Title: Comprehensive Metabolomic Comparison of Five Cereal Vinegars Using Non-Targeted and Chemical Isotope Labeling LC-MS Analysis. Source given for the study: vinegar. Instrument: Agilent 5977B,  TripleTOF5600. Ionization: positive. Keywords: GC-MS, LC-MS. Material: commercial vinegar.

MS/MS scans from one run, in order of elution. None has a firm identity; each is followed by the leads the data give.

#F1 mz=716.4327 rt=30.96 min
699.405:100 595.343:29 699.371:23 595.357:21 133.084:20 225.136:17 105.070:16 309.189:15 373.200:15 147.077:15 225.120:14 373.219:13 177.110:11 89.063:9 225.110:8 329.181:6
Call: Candidate ion formulas, none certain: C35H62N3O12+ (89% of fragment height). Mass differences fit NH3 to 699.405. Fragments with one fitting formula: 105.070 C8H9+.

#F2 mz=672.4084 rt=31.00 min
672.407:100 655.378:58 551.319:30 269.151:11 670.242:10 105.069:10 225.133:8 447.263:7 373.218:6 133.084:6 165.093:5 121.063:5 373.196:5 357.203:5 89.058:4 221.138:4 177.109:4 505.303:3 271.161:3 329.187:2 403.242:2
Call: Ion formula probably C33H63KNO10+. This ion alone may not settle the call. Estimated probability 0.80.
Peak assignments: 105.069 C8H9+; 221.138 C10H21O5+; 225.133 C9H21O6+; 269.151 C13H26KO3+; 329.187 C19H30KO2+; 373.196 C17H34KO6+; 447.263 C22H39O9+; 505.303 C25H45O10+; 551.319 C25H52KO10+; 655.378 C33H60KO10+; 672.407 C33H63KNO10+ (precursor)

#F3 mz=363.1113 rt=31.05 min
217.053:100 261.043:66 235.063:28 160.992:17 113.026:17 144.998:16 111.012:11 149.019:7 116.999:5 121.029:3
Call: Reads as metal adduct ion. Estimated probability 0.54.

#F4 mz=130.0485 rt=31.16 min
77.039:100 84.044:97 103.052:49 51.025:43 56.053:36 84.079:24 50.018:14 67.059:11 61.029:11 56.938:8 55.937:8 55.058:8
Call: Ion formula C5H8NO3+; adduct and structure open.

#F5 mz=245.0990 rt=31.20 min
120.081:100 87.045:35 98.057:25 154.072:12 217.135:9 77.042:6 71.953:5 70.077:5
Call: Fragments with one fitting formula: 87.045 C4H7O2+.

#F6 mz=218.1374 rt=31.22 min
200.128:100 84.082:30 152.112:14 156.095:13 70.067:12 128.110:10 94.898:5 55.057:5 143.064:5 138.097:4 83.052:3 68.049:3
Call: Ion formula probably C10H20NO4+. The call may need more than this one scan. Estimated probability 0.57.
Peak assignments: 84.082 C5H10N+; 200.128 C10H18NO3+

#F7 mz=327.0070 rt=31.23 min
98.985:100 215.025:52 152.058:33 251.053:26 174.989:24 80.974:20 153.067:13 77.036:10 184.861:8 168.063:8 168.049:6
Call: Ion formula probably C9H19Cl3O4P+. This scan alone may not settle the call.

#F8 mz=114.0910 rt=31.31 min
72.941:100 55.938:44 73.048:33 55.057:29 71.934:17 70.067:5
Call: Ion formula C6H12NO+; adduct and structure open. This ion alone may not settle the call. Some main peaks are unassigned, so the spectrum may be mixed.

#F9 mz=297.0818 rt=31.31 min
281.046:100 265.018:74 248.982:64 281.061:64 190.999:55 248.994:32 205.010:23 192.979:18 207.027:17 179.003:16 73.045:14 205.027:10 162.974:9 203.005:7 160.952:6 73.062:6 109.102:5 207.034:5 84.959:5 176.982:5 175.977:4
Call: Reads as siloxane background ion. Estimated probability 0.95.

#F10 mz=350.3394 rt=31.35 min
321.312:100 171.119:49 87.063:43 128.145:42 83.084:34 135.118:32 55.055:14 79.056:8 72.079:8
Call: Fragments with one fitting formula: 135.118 C10H15+, 83.084 C6H11+, 55.055 C4H7+.

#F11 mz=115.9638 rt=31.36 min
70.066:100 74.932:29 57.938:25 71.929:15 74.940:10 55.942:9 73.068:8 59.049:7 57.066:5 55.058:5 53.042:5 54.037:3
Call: No annotation.

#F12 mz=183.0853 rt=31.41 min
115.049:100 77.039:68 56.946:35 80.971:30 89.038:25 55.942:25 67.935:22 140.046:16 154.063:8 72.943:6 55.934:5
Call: Fragments with one fitting formula: 115.049 C4H7N2O2+, 77.039 C6H5+.

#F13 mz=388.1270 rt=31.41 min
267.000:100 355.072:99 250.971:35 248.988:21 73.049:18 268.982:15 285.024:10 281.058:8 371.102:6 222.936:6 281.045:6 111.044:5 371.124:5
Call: Reads as siloxane background ion. Estimated probability 0.95.

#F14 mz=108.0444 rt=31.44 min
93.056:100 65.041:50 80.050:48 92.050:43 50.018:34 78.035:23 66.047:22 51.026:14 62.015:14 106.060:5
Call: C6H6NO+; most likely C6H5NO as [M+H]+. No structure assigned. Some main peaks are unassigned, so the spectrum may be mixed.

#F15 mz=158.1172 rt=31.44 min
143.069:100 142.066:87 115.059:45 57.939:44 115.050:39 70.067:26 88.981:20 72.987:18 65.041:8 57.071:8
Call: Fragments with one fitting formula: 57.071 C4H9+.
